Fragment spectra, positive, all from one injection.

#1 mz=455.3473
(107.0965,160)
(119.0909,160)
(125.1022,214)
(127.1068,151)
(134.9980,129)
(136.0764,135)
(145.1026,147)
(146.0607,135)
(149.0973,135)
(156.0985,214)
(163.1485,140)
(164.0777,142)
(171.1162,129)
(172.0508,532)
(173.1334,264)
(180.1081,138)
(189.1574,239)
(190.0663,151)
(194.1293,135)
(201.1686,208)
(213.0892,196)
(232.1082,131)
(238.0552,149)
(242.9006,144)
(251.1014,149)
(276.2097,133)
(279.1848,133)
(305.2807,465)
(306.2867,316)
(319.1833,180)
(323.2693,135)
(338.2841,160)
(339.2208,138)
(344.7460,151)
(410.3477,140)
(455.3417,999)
Fragments with one fitting formula: 173.1334 C13H17+, 163.1485 C12H19+, 149.0973 C10H13O+, 136.0764 C8H10NO+. Possible markers: 136.0764 (tyrosine immonium). Observed at 703 s.

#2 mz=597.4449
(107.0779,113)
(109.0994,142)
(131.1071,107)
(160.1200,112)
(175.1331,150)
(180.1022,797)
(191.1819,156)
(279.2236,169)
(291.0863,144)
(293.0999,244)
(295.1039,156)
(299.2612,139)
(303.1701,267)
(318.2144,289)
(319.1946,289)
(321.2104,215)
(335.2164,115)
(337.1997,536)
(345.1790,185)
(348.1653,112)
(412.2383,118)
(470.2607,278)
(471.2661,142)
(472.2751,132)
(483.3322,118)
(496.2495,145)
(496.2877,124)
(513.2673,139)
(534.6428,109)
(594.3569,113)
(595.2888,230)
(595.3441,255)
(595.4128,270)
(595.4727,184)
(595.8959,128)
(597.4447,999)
Candidate ion formulas, none certain: C33H61N2O7+ (score 0.09, explains 59%). Observed at 706 s.

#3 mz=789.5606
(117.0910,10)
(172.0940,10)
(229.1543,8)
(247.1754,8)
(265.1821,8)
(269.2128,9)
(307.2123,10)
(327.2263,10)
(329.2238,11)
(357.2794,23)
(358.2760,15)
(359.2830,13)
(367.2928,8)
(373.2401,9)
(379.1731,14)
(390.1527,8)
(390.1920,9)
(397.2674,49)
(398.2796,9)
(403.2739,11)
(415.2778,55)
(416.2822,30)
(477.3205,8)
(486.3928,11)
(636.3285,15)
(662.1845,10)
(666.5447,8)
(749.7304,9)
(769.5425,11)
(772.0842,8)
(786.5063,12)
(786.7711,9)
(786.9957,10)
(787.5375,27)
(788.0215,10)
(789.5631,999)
Best ion formula, uncertain: C48H78NaO7+. Observed at 713 s.

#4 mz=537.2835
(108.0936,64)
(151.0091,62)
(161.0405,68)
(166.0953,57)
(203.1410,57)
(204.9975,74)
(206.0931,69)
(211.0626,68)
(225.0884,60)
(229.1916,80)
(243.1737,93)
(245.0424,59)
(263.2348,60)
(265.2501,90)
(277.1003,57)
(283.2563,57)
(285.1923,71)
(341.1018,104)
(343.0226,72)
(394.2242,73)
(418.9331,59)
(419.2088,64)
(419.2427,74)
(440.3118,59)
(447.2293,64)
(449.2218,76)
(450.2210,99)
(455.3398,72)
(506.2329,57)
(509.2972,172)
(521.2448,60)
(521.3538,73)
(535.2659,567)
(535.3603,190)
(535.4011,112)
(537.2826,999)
Best ion formula, uncertain: C33H37N4O3+. This scan alone may not settle the call. Observed at 717 s.

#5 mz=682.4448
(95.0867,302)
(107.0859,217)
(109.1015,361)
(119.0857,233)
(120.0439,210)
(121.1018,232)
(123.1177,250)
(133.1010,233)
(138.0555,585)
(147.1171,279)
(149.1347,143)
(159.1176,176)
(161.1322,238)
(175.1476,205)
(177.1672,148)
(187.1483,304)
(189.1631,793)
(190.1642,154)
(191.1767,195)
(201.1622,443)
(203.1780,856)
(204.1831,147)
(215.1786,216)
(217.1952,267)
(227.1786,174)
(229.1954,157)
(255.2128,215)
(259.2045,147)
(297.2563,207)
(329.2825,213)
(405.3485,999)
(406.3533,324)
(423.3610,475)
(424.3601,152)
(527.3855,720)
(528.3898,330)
Best ion formula, uncertain: C44H60NO5+. Observed at 724 s.
Peak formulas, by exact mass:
  527.3855 C37H51O2+ (loss of C7H9NO3)
  424.3601 C29H46NO+
  423.3610 C30H47O+
  329.2825 C23H37O+
  297.2563 C22H33+
  259.2045 C18H27O+
  255.2128 C19H27+
  229.1954 C17H25+
  227.1786 C17H23+
  217.1952 C16H25+
  215.1786 C16H23+
  203.1780 C15H23+
  189.1631 C14H21+
  187.1483 C14H19+
  175.1476 C13H19+
  161.1322 C12H17+
  159.1176 C12H15+
  147.1171 C11H15+
  138.0555 C7H8NO2+
  133.1010 C10H13+
  123.1177 C9H15+
  121.1018 C9H13+
  120.0439 C7H6NO+
  119.0857 C9H11+
  109.1015 C8H13+
  107.0859 C8H11+
  95.0867 C7H11+

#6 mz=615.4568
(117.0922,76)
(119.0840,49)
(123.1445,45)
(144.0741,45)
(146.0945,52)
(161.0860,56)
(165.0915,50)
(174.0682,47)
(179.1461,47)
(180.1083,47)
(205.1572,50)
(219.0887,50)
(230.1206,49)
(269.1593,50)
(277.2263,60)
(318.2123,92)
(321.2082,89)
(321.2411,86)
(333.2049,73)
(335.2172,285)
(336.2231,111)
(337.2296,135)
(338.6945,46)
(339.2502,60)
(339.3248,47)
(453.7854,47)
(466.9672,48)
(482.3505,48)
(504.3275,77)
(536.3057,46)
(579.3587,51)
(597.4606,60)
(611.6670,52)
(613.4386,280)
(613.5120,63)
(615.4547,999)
Best ion formula, uncertain: C36H64NaO6+. Observed at 736 s.

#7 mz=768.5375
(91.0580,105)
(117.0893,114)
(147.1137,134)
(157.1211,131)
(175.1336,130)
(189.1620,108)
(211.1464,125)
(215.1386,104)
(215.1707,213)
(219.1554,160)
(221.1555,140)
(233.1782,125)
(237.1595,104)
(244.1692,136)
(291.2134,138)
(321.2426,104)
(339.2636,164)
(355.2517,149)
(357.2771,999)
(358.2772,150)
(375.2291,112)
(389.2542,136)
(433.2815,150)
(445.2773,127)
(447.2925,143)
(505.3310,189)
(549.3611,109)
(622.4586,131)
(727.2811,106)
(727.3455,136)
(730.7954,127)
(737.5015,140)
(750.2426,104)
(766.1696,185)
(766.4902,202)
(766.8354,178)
Losses from the precursor: CH5N to 737.5015. Observed at 740 s.

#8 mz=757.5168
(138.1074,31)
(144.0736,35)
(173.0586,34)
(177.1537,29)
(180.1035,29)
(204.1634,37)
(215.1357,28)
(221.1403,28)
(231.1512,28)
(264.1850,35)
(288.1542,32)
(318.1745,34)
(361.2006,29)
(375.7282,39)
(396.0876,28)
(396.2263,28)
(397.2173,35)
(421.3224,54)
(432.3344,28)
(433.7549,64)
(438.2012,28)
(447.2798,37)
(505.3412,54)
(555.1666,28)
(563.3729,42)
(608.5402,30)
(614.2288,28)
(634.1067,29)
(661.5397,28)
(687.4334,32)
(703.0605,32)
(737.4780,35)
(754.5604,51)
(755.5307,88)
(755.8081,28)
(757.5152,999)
Best ion formula, uncertain: C43H75NaO7P+. Another ion of the same compound would help confirm this. Observed at 743 s.

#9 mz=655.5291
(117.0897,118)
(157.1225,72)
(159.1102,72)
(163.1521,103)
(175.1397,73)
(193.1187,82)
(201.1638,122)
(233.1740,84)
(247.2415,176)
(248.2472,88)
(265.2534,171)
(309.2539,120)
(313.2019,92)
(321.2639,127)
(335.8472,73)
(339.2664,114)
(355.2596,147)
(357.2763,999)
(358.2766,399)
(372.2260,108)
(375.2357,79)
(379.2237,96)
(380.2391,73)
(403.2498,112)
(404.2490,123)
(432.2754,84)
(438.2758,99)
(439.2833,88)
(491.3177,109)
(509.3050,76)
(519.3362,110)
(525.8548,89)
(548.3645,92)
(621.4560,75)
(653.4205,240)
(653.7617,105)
Tentatively CCCCCC=CCC=CCCCCCCCC(=O)OC1CCC2(C)C(CCC3C2CC(O)C2(C)C(C(C)CCC(=O)O)CCC32)C1 or a related isomer (C42H70O5, [M+H]+). Observed at 771 s.
Chance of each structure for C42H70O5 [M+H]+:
  CCCCCC=CCC=CCCCCCCCC(=O)OC1CCC2(C)C(CCC3C2CC(O)C2(C)C(C(C)CCC(=O)O)CCC32)C1 0.35
  not listed 0.65
Peak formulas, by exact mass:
  403.2498 C24H35O5+
  357.2763 C24H37O2+
  339.2664 C24H35O+
  321.2639 C17H37O5+
  313.2019 C17H29O5+
  265.2534 C18H33O+
  247.2415 C18H31+
  233.1740 C12H25O4+
  201.1638 C15H21+
  157.1225 C9H17O2+

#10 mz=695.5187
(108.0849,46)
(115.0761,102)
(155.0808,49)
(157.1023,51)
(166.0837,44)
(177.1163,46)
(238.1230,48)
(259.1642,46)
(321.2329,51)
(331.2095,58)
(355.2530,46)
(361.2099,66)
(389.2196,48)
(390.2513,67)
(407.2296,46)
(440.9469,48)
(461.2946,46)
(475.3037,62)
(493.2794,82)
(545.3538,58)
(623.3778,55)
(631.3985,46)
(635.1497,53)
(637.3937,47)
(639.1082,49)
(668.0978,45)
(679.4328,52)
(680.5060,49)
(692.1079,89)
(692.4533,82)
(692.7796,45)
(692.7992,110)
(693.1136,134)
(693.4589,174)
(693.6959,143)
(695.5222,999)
Composition C42H72NaO6+; not identified further. Another ion of the same compound would help confirm this. Observed at 771 s.

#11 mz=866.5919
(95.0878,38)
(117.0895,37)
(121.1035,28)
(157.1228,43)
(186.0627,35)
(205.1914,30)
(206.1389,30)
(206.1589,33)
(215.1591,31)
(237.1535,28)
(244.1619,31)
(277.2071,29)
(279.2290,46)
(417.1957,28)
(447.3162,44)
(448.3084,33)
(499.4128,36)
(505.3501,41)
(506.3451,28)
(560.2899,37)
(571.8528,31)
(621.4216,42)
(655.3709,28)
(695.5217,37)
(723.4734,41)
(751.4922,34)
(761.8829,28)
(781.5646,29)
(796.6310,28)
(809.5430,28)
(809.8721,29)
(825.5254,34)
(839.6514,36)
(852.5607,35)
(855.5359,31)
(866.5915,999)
Best ion formula, uncertain: C46H86NNaO10P+. Another ion of the same compound would help confirm this. Observed at 776 s.

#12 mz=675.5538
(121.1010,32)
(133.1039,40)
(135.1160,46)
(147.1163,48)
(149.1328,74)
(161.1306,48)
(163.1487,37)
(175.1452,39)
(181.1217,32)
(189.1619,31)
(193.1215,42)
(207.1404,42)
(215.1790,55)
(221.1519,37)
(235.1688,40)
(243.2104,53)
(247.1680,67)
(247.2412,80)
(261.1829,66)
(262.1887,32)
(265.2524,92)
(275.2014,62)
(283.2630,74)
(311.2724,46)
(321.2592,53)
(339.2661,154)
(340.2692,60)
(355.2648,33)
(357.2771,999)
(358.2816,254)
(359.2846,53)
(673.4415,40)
C42H75O6+; most likely C42H74O6 as [M+H]+. No structure assigned. Class: Steroids and steroid derivatives. Observed at 782 s.
Chance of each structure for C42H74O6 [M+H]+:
  CCCCCCC(O)CCCCCCCCCCC(=O)OC1CCC2(C)C(CCC3C2CC(O)C2(C)C(C(C)CCC(=O)O)CCC32)C1 (in silico) 0.08
  CCCCCCC(O)CCCCCCCCCCC(=O)OC1CCC2(C)C(C1)CC(O)C1C2CCC2(C)C(C(C)CCC(=O)O)CCC12 (in silico) 0.06
  not listed 0.86
Peak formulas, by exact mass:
  357.2771 C24H37O2+
  339.2661 C24H35O+
  321.2592 C24H33+
  311.2724 C23H35+
  283.2630 C18H35O2+
  275.2014 C18H27O2+
  265.2524 C18H33O+
  247.2412 C18H31+
  247.1680 C16H23O2+
  243.2104 C18H27+
  215.1790 C16H23+
  193.1215 C12H17O2+
  149.1328 C11H17+
  147.1163 C11H15+
  135.1160 C10H15+

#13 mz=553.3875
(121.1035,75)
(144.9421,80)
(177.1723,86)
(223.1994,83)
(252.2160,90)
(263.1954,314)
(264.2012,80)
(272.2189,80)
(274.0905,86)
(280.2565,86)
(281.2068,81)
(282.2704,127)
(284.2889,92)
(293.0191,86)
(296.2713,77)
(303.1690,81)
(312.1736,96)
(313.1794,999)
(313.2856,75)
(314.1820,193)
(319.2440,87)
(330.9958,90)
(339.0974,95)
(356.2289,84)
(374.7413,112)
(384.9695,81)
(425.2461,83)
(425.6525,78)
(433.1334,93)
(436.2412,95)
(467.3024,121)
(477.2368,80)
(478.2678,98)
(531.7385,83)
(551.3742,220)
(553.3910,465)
Best ion formula, uncertain: C30H58NaO5S+. This scan alone may not settle the call. Observed at 800 s.

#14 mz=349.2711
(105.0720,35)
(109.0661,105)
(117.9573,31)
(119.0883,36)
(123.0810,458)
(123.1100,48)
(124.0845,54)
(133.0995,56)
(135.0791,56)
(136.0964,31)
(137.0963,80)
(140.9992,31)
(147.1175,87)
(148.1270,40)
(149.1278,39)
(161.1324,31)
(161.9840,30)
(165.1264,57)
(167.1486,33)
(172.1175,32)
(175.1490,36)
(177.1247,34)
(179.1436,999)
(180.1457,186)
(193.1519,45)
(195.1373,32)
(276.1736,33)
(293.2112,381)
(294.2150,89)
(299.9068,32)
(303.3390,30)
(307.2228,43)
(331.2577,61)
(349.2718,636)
C22H37O3+; most likely C22H36O3 as [M+H]+. No structure assigned. Observed at 816 s.
Chance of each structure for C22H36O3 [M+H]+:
  CCCC=Cc1oc(CCCCCCCCCCC(=O)O)c(C)c1C 0.31
  12,15-Epoxy-13,14-dimethyleicosa-10,12,14-trienoic acid, CCCCCc1oc(C=CCCCCCCCCC(=O)O)c(C)c1C 0.18
  not listed 0.51
Peak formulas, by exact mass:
  349.2718 C22H37O3+ (precursor)
  293.2112 C18H29O3+ (loss of C4H8)
  179.1436 C12H19O+ (loss of C10H18O2)
  165.1264 C11H17O+ (loss of C11H20O2)
  147.1175 C11H15+
  137.0963 C9H13O+
  123.0810 C8H11O+

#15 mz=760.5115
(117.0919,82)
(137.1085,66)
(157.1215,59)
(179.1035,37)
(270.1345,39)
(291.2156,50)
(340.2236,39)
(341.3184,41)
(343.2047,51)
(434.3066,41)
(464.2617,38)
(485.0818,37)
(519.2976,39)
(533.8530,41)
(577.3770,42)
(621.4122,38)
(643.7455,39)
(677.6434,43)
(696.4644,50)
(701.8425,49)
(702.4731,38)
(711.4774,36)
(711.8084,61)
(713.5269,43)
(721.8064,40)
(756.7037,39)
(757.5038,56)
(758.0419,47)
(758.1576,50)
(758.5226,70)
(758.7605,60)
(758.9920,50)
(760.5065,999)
Best ion formula, uncertain: C40H75NO10P+. This scan alone may not settle the call. Observed at 818 s.

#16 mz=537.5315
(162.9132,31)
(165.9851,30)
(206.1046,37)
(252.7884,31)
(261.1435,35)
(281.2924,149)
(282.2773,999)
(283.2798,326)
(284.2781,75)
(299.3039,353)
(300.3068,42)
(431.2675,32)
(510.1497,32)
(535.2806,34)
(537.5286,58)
Composition C34H69N2O2+; not identified further. This scan alone may not settle the call. Observed at 838 s.
Chance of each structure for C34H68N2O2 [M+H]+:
  N-(1-amino-3-hydroxyoctadec-4-en-2-yl)hexadecanamide, CCCCCCCCCCCCCC=CC(O)C(CN)NC(=O)CCCCCCCCCCCCCCC 0.06
  N-[2-(hexadecanoylamino)ethyl]hexadecanamide, CCCCCCCCCCCCCCCC(=O)NCCNC(=O)CCCCCCCCCCCCCCC 0.05
  not listed 0.89
Peak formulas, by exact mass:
  299.3039 C18H39N2O+
  282.2773 C18H36NO+

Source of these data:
Source: Homo sapiens
Mass spectrometer: maXis
Preparation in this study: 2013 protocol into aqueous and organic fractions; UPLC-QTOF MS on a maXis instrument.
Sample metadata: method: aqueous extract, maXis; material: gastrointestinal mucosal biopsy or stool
Title: Human dataset
